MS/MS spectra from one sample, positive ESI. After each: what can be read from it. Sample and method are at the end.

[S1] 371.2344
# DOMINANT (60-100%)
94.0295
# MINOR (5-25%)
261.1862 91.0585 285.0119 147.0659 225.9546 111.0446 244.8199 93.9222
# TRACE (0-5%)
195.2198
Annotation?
Ion formula probably C22H31N2O3+. RT = 2113 s.
Annotated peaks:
94.0295: C5H4NO+
111.0446: C6H7O2+
261.1862: C17H25O2+

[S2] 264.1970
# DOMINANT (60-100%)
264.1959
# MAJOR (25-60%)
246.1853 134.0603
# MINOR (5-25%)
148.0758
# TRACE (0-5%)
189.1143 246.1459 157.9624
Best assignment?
Ion formula probably C16H26NO2+. The call may need more than this one scan. RT = 2135 s

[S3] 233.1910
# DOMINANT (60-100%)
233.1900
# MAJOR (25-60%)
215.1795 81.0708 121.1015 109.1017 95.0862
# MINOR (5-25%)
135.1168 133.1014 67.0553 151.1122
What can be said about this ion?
The ion is C16H25O+. RT = 2148 s.
Annotated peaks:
67.0553: C5H7+
81.0708: C6H9+
95.0862: C7H11+
109.1017: C8H13+
121.1015: C9H13+
133.1014: C10H13+
135.1168: C10H15+ (loss of C6H10O)
151.1122: C10H15O+ (loss of C6H10)
233.1900: C16H25O+ precursor

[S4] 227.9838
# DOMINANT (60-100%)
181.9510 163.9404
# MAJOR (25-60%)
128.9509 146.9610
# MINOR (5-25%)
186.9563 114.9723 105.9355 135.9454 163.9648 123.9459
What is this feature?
Likely inorganic or metal-containing ion. RT = 2171 s

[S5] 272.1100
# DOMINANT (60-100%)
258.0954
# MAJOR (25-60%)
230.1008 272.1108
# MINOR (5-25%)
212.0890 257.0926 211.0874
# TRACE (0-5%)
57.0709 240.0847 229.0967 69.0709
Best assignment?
Mass differences fit C2H2O to 230.1008, C2H4O2 to 212.0890. No confident formula. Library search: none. RT = 2217 s

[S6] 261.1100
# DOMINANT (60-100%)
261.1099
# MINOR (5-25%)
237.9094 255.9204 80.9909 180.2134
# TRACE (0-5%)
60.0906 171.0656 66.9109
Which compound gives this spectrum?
Ion formula probably C13H18NaO4+. This ion alone may not settle the call. RT = 2368 s

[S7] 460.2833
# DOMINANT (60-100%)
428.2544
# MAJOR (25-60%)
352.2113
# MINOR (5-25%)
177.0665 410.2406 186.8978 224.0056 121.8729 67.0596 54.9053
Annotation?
Ion formula probably C25H38N3O5+. This scan alone may not settle the call. RT = 2410 s

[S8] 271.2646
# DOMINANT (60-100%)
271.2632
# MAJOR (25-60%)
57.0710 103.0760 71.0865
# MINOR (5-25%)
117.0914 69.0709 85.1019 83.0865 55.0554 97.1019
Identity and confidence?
Low-mass fragments fit 117.0914 C6H13O2+, 103.0760 C5H11O2+, 97.1019 C7H13+, 85.1019 C6H13+, 83.0865 C6H11+, 71.0865 C5H11+, 69.0709 C5H9+. No confident formula. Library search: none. RT = 2423 s

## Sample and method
Organism: Streptomyces coelicolor
Instrument: Diones UltiMate 3000
Preparation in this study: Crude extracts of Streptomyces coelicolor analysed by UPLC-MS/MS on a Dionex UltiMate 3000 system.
Data set: Streptomyces data August 2019
Tags: Streptomyces
